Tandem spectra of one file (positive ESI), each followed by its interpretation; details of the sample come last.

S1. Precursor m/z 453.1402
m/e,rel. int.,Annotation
123.044,24,C7H7O2+
127.041,6,
129.055,6,C6H9O3+
139.038,100,C7H7O3+
140.043,10,
147.042,14,
151.041,5,
165.053,9,
207.064,13,
291.083,16,
295.130,6,
451.208,5,
Call: C21H25O11+; most likely C21H24O11 as [M+H]+. No structure assigned. A better scan would help confirm this. It comes off at 2.1 min.
Ranked candidates for C21H24O11 [M+H]+: Catechin 6-C-glucoside, OCC1OC(c2c(O)cc3c(c2O)CC(O)C(c2ccc(O)c(O)c2)O3)C(O)C(O)C1O (0.17); epicatechin 8-C-beta-D-glucopyranoside, OCC1OC(c2c(O)cc(O)c3c2OC(c2ccc(O)c(O)c2)C(O)C3)C(O)C(O)C1O (0.04); something else (0.79)

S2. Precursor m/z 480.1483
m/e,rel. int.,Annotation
116.048,2,C8H6N+
127.038,1,C6H7O3+
141.054,2,C7H9O3+
145.048,2,
158.997,2,
177.001,1,C3H6NaO7+
237.027,2,C10H7NO6+•
279.040,5,
347.095,17,C12H20NaO10+
348.097,3,
349.117,5,
363.068,2,C15H16NaO9+
374.107,8,
480.147,100,precursor
Call: Likely amygdalin, N#CC(OC1OC(COC2OC(CO)C(O)C(O)C2O)C(O)C(O)C1O)c1ccccc1 or a close isomer (C20H27NO11, [M+Na]+). It comes off at 2.3 min.
Ranked candidates for C20H27NO11 [M+Na]+: amygdalin, N#CC(OC1OC(COC2OC(CO)C(O)C(O)C2O)C(O)C(O)C1O)c1ccccc1 (0.30); something else (0.70)

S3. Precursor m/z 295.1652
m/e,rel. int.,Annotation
91.055,7,C7H7+
119.049,34,C8H7O+
147.044,62,C9H7O2+
148.048,5,
157.039,9,C9H5N2O+
175.039,100,
176.043,9,
179.069,8,C10H11O3+
207.065,99,C11H11O4+ (C4H12N2 lost)
208.068,10,
Call: The ion is C15H23N2O4+. It comes off at 2.8 min.

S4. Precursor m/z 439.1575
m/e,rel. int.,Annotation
131.048,37,C9H7O+
148.052,23,C9H8O2+•
161.058,5,C8H10NaO2+
163.076,27,C10H11O2+
177.055,5,C10H9O3+
185.057,28,C10H10NaO2+
186.060,4,
202.059,3,
203.053,9,C6H12NaO6+
259.092,16,
261.107,4,
269.128,4,
364.113,3,
439.158,100,precursor
Call: C19H28NaO10+; most likely C19H28O10 as [M+Na]+. No structure assigned. A better scan would help confirm this. It comes off at 2.9 min.
Ranked candidates for C19H28O10 [M+Na]+: COc1cc(C=CCO)ccc1OC(CO)COC1OC(CO)C(O)C(O)C1O (0.23); something else (0.77)

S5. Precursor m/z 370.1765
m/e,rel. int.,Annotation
91.054,3,
117.032,3,
120.080,4,C8H10N+
136.076,4,
145.027,21,
163.039,7,C9H7O3+
177.018,4,
177.055,100,C10H9O3+
178.058,14,
248.129,38,C14H18NO3+
249.132,9,
370.177,3,precursor
Call: Ion formula probably C20H24N3O4+. It comes off at 3.0 min.

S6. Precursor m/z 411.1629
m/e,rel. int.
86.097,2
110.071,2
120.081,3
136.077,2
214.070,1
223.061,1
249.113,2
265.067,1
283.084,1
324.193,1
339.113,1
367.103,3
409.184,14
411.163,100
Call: Fragments with one fitting formula: 120.081 C8H10N+, 110.071 C5H8N3+, 86.097 C5H12N+. Often a marker: 120.081 (phenylalanine immonium); isomers are possible. It comes off at 3.2 min.

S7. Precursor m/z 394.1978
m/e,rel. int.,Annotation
97.028,6,C5H5O2+
103.054,14,C8H7+
109.028,6,C6H5O2+
127.039,9,C6H7O3+
129.103,4,C6H13N2O+
131.048,52,C9H7O+
145.028,34,C9H5O2+
146.032,5,
147.044,52,C9H7O2+
149.060,45,C9H9O2+
159.028,6,C6H7O5+
177.054,100,C10H9O3+
178.058,11,
183.113,4,C9H15N2O2+
Call: Tentatively Glu-Val-Phe, CC(C)C(NC(=O)C(N)CCC(=O)O)C(=O)NC(Cc1ccccc1)C(=O)O or a related isomer (C19H27N3O6, [M+H]+). A better scan would help confirm this. It comes off at 3.2 min.
Ranked candidates for C19H27N3O6 [M+H]+: Glu-Val-Phe, CC(C)C(NC(=O)C(N)CCC(=O)O)C(=O)NC(Cc1ccccc1)C(=O)O (0.63); something else (0.37)

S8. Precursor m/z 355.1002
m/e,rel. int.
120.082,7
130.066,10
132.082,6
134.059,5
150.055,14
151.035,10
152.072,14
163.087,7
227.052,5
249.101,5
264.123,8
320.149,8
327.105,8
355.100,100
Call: Mass differences fit CO to 327.105. Fragments with one fitting formula: 130.066 C9H8N+. Often a marker: 130.066 (indole methylene); isomers are possible. It comes off at 3.3 min.

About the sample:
Source given for the study: food metagenome
MS platform: maXis
Method: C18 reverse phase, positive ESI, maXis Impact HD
Material: food
Extract: ethanol-water
Project: GFOP - Food - Plate1-26;28
Keywords: Food, Global FoodOmics, GFOP, Beverage
